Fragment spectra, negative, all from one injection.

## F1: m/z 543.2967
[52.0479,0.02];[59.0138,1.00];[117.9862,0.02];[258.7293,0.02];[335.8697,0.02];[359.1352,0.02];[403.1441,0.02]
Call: C31H43O8-; most likely C31H44O8 as [M-H]-. No structure assigned. Collision energy 27.5.
Assigned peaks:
  59.0138 = C2H3O2-

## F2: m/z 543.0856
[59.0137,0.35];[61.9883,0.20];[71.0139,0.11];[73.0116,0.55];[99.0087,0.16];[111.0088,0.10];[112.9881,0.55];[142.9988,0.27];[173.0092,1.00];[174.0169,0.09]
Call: Fragments with one fitting formula: 173.0092 C6H5O6-, 142.9988 C5H3O5-, 111.0088 C5H3O3-, 99.0087 C4H3O3-, 71.0139 C3H3O2-, 59.0137 C2H3O2-. Collision energy 27.5.

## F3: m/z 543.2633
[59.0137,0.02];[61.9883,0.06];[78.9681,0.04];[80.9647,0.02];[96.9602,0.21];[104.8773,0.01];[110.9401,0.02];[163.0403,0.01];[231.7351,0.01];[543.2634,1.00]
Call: Best ion formula, uncertain: C27H43O9S-. Collision energy 27.5.
Assigned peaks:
  59.0137 = C2H3O2-
  80.9647 = HO3S-
  96.9602 = HO4S-
  163.0403 = C9H7O3-
  543.2634 = C27H43O9S- (precursor)

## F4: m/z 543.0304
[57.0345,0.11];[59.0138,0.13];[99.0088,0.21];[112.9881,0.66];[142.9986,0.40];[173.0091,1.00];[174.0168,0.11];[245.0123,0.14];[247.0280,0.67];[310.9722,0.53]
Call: Fragments with one fitting formula: 142.9986 C5H3O5-, 99.0088 C4H3O3-, 59.0138 C2H3O2-, 57.0345 C3H5O-. Collision energy 27.5.

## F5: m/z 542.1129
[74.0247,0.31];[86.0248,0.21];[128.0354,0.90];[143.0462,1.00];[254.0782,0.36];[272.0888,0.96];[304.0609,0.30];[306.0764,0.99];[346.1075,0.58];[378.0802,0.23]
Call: Fragments with one fitting formula: 143.0462 C5H7N2O3-, 128.0354 C5H6NO3-, 86.0248 C3H4NO2-, 74.0247 C2H4NO2-. Collision energy 27.5.

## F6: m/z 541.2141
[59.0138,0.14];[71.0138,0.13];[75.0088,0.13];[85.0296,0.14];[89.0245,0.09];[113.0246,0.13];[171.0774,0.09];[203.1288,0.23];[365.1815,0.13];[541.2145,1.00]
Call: Best ion formula, uncertain: C22H37O15-. Collision energy 27.5.
Assigned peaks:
  59.0138 = C2H3O2-
  71.0138 = C3H3O2-
  75.0088 = C2H3O3-
  85.0296 = C4H5O2-
  89.0245 = C3H5O3-
  113.0246 = C5H5O3-
  203.1288 = C10H19O4-
  365.1815 = C16H29O9-
  541.2145 = C22H37O15- (precursor)

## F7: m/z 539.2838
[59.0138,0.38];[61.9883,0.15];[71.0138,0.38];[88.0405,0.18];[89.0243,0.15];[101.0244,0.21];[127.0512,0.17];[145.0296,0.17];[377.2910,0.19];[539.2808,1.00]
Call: Fragments with one fitting formula: 127.0512 C5H7N2O2-, 101.0244 C4H5O3-, 89.0243 C3H5O3-, 88.0405 C3H6NO2-, 71.0138 C3H3O2-, 59.0138 C2H3O2-. Tentative formulas, best first: C24H39N6O8- (100% of fragment height). Collision energy 27.5.

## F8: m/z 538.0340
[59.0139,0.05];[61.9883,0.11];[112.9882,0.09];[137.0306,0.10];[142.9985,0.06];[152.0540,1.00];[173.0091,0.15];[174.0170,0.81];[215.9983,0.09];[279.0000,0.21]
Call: Fragments with one fitting formula: 142.9985 C5H3O5-, 59.0139 C2H3O2-. Collision energy 27.5.

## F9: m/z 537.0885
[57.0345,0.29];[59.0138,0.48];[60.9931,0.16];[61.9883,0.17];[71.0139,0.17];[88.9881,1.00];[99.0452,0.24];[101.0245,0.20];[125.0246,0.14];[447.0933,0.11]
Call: Best ion formula, uncertain: C23H21O15-. Collision energy 27.5.
Assigned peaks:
  57.0345 = C3H5O-
  59.0138 = C2H3O2-
  60.9931 = CHO3-
  71.0139 = C3H3O2-
  88.9881 = C2HO4-
  99.0452 = C5H7O2-
  101.0245 = C4H5O3-
  125.0246 = C6H5O3-
  447.0933 = C21H19O11- loss of C2H2O4

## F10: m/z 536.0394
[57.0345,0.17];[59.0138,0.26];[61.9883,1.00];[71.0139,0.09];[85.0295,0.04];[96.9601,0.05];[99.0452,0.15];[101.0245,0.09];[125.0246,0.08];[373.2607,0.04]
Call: Fragments with one fitting formula: 125.0246 C6H5O3-, 101.0245 C4H5O3-, 99.0452 C5H7O2-, 71.0139 C3H3O2-, 59.0138 C2H3O2-, 57.0345 C3H5O-. Tentative formulas, best first: C26H15ClNO10- (79% of fragment height). Collision energy 27.5.

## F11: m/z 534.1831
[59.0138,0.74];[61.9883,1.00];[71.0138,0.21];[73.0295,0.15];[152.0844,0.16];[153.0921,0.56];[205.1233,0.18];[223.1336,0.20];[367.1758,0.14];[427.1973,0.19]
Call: Fragments with one fitting formula: 73.0295 C3H5O2-, 71.0138 C3H3O2-, 59.0138 C2H3O2-. Collision energy 27.5.

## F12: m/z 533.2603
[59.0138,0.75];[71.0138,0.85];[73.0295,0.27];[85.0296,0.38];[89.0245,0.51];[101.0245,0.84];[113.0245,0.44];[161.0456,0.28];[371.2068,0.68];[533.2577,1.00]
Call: Neutral losses: C6H10O5 to 371.2068. Fragments with one fitting formula: 161.0456 C6H9O5-, 113.0245 C5H5O3-, 101.0245 C4H5O3-, 89.0245 C3H5O3-, 85.0296 C4H5O2-, 73.0295 C3H5O2-, 71.0138 C3H3O2-, 59.0138 C2H3O2-. Collision energy 27.5.

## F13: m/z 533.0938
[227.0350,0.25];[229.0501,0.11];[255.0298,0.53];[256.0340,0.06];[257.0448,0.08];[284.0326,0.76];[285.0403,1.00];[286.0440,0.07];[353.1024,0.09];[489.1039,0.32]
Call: Tentatively UNII-Y21Y84KXUM, O=C(O)CC(=O)OCC1OC(Oc2c(-c3ccc(O)cc3)oc3cc(O)cc(O)c3c2=O)C(O)C(O)C1O or a related isomer (C24H22O14, [M-H]-). Likely class: Flavonoids. Collision energy 27.5.
Chance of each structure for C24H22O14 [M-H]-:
  UNII-Y21Y84KXUM, O=C(O)CC(=O)OCC1OC(Oc2c(-c3ccc(O)cc3)oc3cc(O)cc(O)c3c2=O)C(O)C(O)C1O 0.35
  O=C(O)CC(=O)OC1C(CO)OC(Oc2c(-c3ccc(O)cc3)oc3cc(O)cc(O)c3c2=O)C(O)C1O 0.08
  O=C(O)CC(=O)OC1C(O)C(CO)OC(Oc2c(-c3ccc(O)cc3)oc3cc(O)cc(O)c3c2=O)C1O 0.07
  not listed 0.50
Assigned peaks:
  227.0350 = C13H7O4-
  229.0501 = C13H9O4-
  284.0326 = C15H8O6-•
  285.0403 = C15H9O6-
  489.1039 = C23H21O12- loss of CO2

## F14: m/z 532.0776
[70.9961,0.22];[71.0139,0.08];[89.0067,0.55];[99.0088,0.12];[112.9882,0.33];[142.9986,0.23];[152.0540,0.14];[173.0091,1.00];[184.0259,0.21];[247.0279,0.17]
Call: Tentative formulas, best first: C20H22NO14S- (94% of fragment height). Top candidate: [M-H]- of C20H23NO14S. If C20H22NO14S-: peaks explained: 184.0259 C7H6NO5-, 173.0091 C6H5O6-, 152.0540 C8H10NS-, 142.9986 C5H3O5-, 112.9882 C4HO4-, 99.0088 C4H3O3-, 89.0067 C3H5OS-, 71.0139 C3H3O2-, 70.9961 C3H3S-. Collision energy 27.5.

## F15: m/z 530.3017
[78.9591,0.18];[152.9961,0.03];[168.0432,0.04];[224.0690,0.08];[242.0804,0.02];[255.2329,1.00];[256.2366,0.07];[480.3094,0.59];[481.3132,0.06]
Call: Probably LPC 16:0, C24H50NO7P, as [M+Cl]-. Collision energy 27.5.
Assigned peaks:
  255.2329 = C16H31O2-

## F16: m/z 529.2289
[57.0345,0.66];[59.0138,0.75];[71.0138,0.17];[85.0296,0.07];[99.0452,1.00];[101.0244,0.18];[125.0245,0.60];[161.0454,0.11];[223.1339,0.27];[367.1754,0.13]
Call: Tentatively CC1=CC(=O)CC(C)(C)C1(O)C=CC(C)OC1OC(COC(=O)CC(C)(O)CC(=O)O)C(O)C(O)C1O or a related isomer (C25H38O12, [M-H]-). Collision energy 27.5.
Chance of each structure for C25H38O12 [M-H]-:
  CC1=CC(=O)CC(C)(C)C1(O)C=CC(C)OC1OC(COC(=O)CC(C)(O)CC(=O)O)C(O)C(O)C1O 0.19
  CC1=CC(=O)CC(C)(C)C1(O)C=CC(C)OC1OC(CO)C(O)C(OC(=O)CC(C)(O)CC(=O)O)C1O (in silico) 0.03
  not listed 0.78
Assigned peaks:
  57.0345 = C3H5O-
  59.0138 = C2H3O2-
  71.0138 = C3H3O2-
  85.0296 = C4H5O2-
  99.0452 = C5H7O2-
  101.0244 = C4H5O3-
  125.0245 = C6H5O3-
  161.0454 = C6H9O5-
  223.1339 = C13H19O3-

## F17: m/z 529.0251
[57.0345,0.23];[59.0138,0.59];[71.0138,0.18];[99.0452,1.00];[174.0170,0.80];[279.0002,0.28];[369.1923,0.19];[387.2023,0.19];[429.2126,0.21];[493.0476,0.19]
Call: Fragments with one fitting formula: 99.0452 C5H7O2-, 71.0138 C3H3O2-, 59.0138 C2H3O2-, 57.0345 C3H5O-. Tentative formulas, best first: C15H17N2O17S- (81% of fragment height). Collision energy 27.5.

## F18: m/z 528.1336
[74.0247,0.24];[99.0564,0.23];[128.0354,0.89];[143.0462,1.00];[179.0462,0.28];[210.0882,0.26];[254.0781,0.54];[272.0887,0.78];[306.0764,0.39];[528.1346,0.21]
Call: Fragments with one fitting formula: 143.0462 C5H7N2O3-, 128.0354 C5H6NO3-, 99.0564 C4H7N2O-, 74.0247 C2H4NO2-. Collision energy 27.5.

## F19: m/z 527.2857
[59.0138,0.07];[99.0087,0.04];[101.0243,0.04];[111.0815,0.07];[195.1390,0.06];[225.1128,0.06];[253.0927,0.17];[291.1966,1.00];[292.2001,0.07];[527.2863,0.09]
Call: C27H43O10-; most likely C27H44O10 as [M-H]-. No structure assigned. Likely class: Fatty Acyls. Collision energy 27.5.
Assigned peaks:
  59.0138 = C2H3O2-
  99.0087 = C4H3O3-
  101.0243 = C4H5O3-
  111.0815 = C7H11O-
  195.1390 = C12H19O2-
  225.1128 = C12H17O4-
  253.0927 = C9H17O8-
  291.1966 = C18H27O3-
  527.2863 = C27H43O10- (precursor)

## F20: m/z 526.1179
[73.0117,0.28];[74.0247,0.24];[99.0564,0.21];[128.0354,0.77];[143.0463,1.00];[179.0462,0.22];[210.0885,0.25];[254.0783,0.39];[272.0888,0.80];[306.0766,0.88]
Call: Fragments with one fitting formula: 143.0463 C5H7N2O3-, 128.0354 C5H6NO3-, 99.0564 C4H7N2O-, 74.0247 C2H4NO2-. Tentative formulas, best first: C18H28N3O11S2- (96% of fragment height). Collision energy 27.5.

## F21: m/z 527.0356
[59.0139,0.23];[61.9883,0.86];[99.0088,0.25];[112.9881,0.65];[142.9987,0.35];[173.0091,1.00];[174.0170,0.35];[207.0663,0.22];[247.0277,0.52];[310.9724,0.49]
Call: Fragments with one fitting formula: 142.9987 C5H3O5-, 99.0088 C4H3O3-, 59.0139 C2H3O2-. Collision energy 27.5.

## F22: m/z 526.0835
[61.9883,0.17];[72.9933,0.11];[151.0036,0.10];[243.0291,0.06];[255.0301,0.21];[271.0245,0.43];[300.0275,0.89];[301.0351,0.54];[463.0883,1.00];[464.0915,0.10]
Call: Fragments with one fitting formula: 72.9933 C2HO3-. Collision energy 27.5.

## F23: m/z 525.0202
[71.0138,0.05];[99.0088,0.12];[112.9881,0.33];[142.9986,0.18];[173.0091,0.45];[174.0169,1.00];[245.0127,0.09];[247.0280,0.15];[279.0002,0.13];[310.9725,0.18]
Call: Fragments with one fitting formula: 142.9986 C5H3O5-, 99.0088 C4H3O3-. Collision energy 27.5.

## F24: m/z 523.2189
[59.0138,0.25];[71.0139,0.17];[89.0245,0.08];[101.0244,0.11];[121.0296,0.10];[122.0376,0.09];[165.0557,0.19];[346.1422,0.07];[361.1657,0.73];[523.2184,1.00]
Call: Tentatively Secoisolariciresinol monoglucoside, COc1cc(CC(CO)C(COC2OC(CO)C(O)C(O)C2O)Cc2ccc(O)c(OC)c2)ccc1O or a related isomer (C26H36O11, [M-H]-). Likely class: Lignan glycosides. Collision energy 27.5.
Chance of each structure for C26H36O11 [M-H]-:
  Secoisolariciresinol monoglucoside, COc1cc(CC(CO)C(COC2OC(CO)C(O)C(O)C2O)Cc2ccc(O)c(OC)c2)ccc1O 0.57
  not listed 0.43
Assigned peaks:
  59.0138 = C2H3O2-
  71.0139 = C3H3O2-
  89.0245 = C3H5O3-
  101.0244 = C4H5O3-
  121.0296 = C7H5O2-
  122.0376 = C7H6O2-•
  165.0557 = C9H9O3-
  346.1422 = C19H22O6-•
  361.1657 = C20H25O6-
  523.2184 = C26H35O11- (precursor)

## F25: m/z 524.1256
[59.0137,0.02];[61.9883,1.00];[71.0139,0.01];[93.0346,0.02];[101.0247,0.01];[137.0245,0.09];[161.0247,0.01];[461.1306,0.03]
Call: Tentative formulas, best first: C19H26NO16- (100% of fragment height). Collision energy 27.5.

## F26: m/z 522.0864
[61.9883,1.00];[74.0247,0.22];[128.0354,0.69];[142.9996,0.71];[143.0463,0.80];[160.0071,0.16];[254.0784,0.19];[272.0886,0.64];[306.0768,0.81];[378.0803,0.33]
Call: Fragments with one fitting formula: 143.0463 C5H7N2O3-, 128.0354 C5H6NO3-, 74.0247 C2H4NO2-. Collision energy 27.5.

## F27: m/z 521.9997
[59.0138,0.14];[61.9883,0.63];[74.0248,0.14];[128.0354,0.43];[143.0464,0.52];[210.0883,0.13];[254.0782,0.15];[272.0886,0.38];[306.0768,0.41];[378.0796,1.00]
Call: Fragments with one fitting formula: 143.0464 C5H7N2O3-, 128.0354 C5H6NO3-, 74.0248 C2H4NO2-, 59.0138 C2H3O2-. Collision energy 27.5.

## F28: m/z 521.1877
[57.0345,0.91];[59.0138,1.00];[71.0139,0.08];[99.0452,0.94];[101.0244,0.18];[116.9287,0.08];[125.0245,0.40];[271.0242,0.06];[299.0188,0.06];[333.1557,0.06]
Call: C22H33O14-; most likely C22H34O14 as [M-H]-. No structure assigned. Likely class: Saccharolipids. Collision energy 27.5.
Assigned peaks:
  57.0345 = C3H5O-
  59.0138 = C2H3O2-
  71.0139 = C3H3O2-
  99.0452 = C5H7O2-
  101.0244 = C4H5O3-
  125.0245 = C6H5O3-
  333.1557 = C15H25O8-

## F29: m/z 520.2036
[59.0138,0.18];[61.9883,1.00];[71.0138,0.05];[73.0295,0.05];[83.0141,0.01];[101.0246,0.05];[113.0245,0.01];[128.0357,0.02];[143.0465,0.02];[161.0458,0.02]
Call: Fragments with one fitting formula: 73.0295 C3H5O2-, 59.0138 C2H3O2-. Collision energy 27.5.

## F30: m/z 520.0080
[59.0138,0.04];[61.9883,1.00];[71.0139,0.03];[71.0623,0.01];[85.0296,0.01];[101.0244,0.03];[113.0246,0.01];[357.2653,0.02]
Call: No confident match or formula. Collision energy 27.5.

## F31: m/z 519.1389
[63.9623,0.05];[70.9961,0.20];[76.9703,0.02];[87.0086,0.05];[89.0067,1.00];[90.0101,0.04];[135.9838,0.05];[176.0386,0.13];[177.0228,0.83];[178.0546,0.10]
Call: Tentative formulas, best first: C31H23N2O4S- (92% of fragment height). Top candidate: [M-H]- of C31H24N2O4S. If C31H23N2O4S-: assigned ions: 177.0228 C6H9O4S-, 176.0386 C6H10NO3S-, 89.0067 C3H5OS-, 87.0086 C3H3O3-, 70.9961 C3H3S-. Collision energy 27.5.

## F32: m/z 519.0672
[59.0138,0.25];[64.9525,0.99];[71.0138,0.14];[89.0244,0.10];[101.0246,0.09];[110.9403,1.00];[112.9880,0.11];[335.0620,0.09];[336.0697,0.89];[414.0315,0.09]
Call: Fragments with one fitting formula: 101.0246 C4H5O3-, 89.0244 C3H5O3-, 71.0138 C3H3O2-, 59.0138 C2H3O2-. Collision energy 27.5.

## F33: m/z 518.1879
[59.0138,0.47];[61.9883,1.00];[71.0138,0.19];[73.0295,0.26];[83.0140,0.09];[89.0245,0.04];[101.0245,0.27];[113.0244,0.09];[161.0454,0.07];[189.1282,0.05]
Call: Best ion formula, uncertain: C22H32NO13-. Collision energy 27.5.
Assigned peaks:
  59.0138 = C2H3O2-
  71.0138 = C3H3O2-
  73.0295 = C3H5O2-
  83.0140 = C4H3O2-
  89.0245 = C3H5O3-
  101.0245 = C4H5O3-
  113.0244 = C5H5O3-
  161.0454 = C6H9O5-
  189.1282 = C13H17O-

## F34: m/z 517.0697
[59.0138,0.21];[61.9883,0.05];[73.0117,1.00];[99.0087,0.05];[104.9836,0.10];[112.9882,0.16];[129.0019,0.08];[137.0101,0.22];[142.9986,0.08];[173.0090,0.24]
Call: Fragments with one fitting formula: 142.9986 C5H3O5-, 99.0087 C4H3O3-, 59.0138 C2H3O2-. Collision energy 27.5.

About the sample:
Organism listed for the study: Allium macrostemon
Acquired on: Q Exactive
Title: Reference metabolome of Allium macrostemon, several tissues, redundant spectra removed
